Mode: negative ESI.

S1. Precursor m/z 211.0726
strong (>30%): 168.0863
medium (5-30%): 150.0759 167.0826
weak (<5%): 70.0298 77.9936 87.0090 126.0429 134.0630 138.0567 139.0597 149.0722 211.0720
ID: Composition C9H11N2O4-; not identified further. A better scan would help confirm this. Much of the strong signal is not assigned to this ion. RT = 87 s Collision energy 30.

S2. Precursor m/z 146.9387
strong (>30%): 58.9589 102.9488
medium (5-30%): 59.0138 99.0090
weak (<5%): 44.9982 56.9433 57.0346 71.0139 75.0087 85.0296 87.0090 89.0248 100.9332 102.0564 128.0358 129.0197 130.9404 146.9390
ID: Probably not a sample metabolite as such: iron adduct ion, FeC2H3O4-. Estimated probability 0.97. RT = 88 s Collision energy 30.

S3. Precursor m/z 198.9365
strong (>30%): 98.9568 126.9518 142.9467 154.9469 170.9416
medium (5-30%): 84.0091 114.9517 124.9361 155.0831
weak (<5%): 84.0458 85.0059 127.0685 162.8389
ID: Reads as inorganic or metal-containing ion. Estimated probability 0.80. RT = 89 s Collision energy 30.

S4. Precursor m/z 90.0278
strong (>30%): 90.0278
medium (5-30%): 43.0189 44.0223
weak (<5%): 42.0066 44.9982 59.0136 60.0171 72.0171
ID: Composition C3H5O3-; not identified further. The selected precursor is its M+1 isotope peak. Estimated probability 0.98. RT = 89 s Collision energy 30.

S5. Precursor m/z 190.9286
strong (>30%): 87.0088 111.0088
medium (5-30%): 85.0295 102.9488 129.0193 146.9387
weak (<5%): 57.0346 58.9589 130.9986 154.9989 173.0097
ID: Reads as inorganic or metal-containing ion. Estimated probability 0.80. The spectrum may be mixed. RT = 89 s Collision energy 30.

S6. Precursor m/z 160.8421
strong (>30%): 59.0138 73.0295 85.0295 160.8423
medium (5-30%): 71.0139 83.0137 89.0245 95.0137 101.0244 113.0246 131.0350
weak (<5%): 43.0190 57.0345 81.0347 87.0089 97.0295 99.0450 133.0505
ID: No annotation. The spectrum may be mixed. RT = 89 s Collision energy 30.

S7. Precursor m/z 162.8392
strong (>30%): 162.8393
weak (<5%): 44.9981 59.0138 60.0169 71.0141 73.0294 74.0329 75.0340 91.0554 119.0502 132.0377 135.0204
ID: No confident match or formula. RT = 90 s Collision energy 30.

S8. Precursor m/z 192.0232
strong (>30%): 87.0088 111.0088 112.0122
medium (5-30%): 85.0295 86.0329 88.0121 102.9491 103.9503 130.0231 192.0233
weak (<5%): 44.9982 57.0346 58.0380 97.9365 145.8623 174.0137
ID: Composition C6H7O7-; not identified further. The selected precursor is its M+1 isotope peak. RT = 90 s Collision energy 30.

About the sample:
Organism or sample type: Lacticaseibacillus casei
MS platform: Thermo Orbitrap Exploris 120
Study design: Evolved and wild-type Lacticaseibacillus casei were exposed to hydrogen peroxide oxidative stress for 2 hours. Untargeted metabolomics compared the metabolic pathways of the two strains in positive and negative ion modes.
This injection: dose: 1.5 mM; medium: MRS; treatment: hydrogen peroxide oxidative stress; method: negative ion mode, reversed phase; time: 2 hours; material: bacterial cells; genotype: evolved strain
Study: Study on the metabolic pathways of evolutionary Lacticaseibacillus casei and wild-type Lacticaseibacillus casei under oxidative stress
